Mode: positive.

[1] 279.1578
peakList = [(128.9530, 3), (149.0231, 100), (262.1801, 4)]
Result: Likely formula C16H22O4 ([M+H]+, ion C16H23O4+). Likely class: Benzene and substituted derivatives. Estimated probability 0.98. Elutes at 1526 s.
Peak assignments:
  149.0231 = C8H5O3+ (C8H18O lost)
Candidates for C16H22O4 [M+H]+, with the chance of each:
  0.30 Dibutyl phthalate, CCCCOC(=O)c1ccccc1C(=O)OCCCC
  0.11 Diisobutyl phthalate, CC(C)COC(=O)c1ccccc1C(=O)OCC(C)C
  0.07 MEHP, CCCCC(CC)COC(=O)c1ccccc1C(=O)O
  0.05 Octyl hydrogen phthalate, CCCCCCCCOC(=O)c1ccccc1C(=O)O
  0.47 something else

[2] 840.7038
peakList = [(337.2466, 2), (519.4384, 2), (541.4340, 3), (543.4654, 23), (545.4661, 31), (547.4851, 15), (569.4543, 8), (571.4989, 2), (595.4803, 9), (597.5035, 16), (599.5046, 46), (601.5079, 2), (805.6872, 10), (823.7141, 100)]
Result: Composition C53H94NO6+; not identified further. Elutes at 1539 s.

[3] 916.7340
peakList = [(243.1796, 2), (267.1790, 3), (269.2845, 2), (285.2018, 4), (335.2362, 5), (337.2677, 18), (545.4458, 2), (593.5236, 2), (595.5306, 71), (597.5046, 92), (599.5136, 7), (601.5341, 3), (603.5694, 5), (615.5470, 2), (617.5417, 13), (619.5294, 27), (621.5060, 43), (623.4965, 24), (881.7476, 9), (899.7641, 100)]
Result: Best ion formula, uncertain: C59H98NO6+. Likely class: Glycerolipids. Estimated probability 0.80. Elutes at 1542 s.
Peak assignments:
  335.2362 = C24H31O+
  595.5306 = C37H71O5+
  597.5046 = C43H65O+
  603.5694 = C40H75O3+
  619.5294 = C39H71O5+
  621.5060 = C38H69O6+

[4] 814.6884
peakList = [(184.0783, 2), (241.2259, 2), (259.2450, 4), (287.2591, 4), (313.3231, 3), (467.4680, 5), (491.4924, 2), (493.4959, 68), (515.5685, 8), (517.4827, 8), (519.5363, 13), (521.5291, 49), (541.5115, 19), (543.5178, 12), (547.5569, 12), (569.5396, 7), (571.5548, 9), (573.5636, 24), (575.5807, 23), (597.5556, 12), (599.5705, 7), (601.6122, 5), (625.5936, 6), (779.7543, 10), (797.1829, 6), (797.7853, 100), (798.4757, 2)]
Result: Best ion formula, uncertain: C51H92NO6+. Elutes at 1544 s.

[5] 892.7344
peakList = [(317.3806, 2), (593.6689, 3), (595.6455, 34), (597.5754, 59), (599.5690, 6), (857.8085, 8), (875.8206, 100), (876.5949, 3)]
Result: Best ion formula, uncertain: C57H98NO6+. Some main peaks are unassigned, so the spectrum may be mixed. Elutes at 1547 s.

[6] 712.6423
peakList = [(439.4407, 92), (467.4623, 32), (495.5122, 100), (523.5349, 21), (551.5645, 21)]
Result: Composition C43H86NO6+; not identified further. A better scan would help confirm this. Elutes at 1548 s.

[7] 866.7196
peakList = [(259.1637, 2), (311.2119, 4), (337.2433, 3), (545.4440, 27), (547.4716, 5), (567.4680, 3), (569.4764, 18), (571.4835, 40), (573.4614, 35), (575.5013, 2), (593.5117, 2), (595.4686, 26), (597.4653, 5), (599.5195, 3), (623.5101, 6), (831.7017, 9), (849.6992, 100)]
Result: Best ion formula, uncertain: C55H96NO6+. A better scan would help confirm this. Estimated probability 0.76. Elutes at 1550 s.
Peak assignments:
  545.4440 = C34H59NO4+•
  547.4716 = C35H63O4+
  569.4764 = C34H65O6+
  595.4686 = C39H63O4+
  849.6992 = C55H93O6+ (NH3 lost)

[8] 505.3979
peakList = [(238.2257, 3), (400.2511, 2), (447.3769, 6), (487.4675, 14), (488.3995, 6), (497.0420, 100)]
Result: Best ion formula, uncertain: C30H53N2O4+. A better scan would help confirm this. Some main peaks are unassigned, so the spectrum may be mixed. Elutes at 1551 s.

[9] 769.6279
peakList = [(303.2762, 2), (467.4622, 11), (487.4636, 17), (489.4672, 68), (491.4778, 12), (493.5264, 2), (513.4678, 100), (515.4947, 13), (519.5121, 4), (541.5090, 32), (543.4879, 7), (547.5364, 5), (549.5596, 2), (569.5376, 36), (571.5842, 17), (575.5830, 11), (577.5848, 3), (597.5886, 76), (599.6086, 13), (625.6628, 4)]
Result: Likely formula C47H86O6 ([M+Na]+, ion C47H86NaO6+). Likely class: Glycerolipids. A better scan would help confirm this. Estimated probability 0.87. Elutes at 1554 s.
Peak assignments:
  467.4622 = C34H59+
  489.4672 = C33H61O2+
  491.4778 = C31H64NaO2+
  513.4678 = C35H61O2+
  599.6086 = C40H80NaO+ (C7H6O5 lost)

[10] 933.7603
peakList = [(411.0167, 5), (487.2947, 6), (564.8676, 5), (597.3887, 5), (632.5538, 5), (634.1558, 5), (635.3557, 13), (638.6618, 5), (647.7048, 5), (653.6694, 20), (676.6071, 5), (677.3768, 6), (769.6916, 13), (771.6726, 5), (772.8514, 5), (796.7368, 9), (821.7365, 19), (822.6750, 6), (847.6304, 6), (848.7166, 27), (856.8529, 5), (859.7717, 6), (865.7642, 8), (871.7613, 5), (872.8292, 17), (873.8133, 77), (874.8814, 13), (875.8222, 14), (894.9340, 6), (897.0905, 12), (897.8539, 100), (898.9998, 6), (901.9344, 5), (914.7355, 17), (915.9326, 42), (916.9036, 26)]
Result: Best ion formula, uncertain: C59H101N2O6+. Another ion of the same compound would help confirm this. Elutes at 1556 s.

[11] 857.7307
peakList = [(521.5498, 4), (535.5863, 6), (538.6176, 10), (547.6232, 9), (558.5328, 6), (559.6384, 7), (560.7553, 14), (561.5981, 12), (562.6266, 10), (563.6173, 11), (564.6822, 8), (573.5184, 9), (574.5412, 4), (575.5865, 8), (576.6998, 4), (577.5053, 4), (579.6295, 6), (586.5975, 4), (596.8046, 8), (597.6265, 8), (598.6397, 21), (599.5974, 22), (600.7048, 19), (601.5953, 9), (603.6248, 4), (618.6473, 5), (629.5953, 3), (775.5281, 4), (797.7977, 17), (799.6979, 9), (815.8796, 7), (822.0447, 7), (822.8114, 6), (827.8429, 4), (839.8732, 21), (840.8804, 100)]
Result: Best ion formula, uncertain: C53H97N2O6+. Another ion of the same compound would help confirm this. Elutes at 1563 s.

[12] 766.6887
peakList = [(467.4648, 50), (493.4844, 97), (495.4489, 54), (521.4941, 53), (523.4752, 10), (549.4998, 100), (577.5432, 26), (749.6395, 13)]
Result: Best ion formula, uncertain: C47H92NO6+. Elutes at 1582 s.

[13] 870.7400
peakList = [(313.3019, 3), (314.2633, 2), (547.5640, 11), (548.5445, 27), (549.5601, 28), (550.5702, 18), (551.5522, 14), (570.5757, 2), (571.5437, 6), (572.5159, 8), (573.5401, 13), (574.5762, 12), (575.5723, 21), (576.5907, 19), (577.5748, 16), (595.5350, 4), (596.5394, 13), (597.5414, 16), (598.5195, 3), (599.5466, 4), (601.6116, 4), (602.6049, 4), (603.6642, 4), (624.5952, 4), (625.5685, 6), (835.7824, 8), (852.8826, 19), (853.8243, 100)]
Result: Best ion formula, uncertain: C55H98NO6+. What was isolated is the M+2 isotope of that ion. Elutes at 1586 s.

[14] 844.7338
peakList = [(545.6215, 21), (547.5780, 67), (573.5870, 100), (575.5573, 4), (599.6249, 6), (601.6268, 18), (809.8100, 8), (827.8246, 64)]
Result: Composition C53H98NO6+; not identified further. A better scan would help confirm this. Elutes at 1589 s.

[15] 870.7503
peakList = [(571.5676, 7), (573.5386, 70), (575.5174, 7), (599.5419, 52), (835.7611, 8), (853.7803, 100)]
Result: Best ion formula, uncertain: C55H100NO6+. A better scan would help confirm this. Some main peaks are unassigned, so the spectrum may be mixed. Elutes at 1593 s.

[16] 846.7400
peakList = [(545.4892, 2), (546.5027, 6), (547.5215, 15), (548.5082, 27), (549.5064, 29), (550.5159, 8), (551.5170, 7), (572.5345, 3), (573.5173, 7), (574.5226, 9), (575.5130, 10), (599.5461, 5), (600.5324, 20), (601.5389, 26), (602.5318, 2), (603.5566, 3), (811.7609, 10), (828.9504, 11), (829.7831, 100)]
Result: Best ion formula, uncertain: C53H98NO6+. What was isolated is the M+2 isotope of that ion. Elutes at 1594 s.

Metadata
Species: Homo sapiens
Mass spectrometer: LTQ Velos ETD
Study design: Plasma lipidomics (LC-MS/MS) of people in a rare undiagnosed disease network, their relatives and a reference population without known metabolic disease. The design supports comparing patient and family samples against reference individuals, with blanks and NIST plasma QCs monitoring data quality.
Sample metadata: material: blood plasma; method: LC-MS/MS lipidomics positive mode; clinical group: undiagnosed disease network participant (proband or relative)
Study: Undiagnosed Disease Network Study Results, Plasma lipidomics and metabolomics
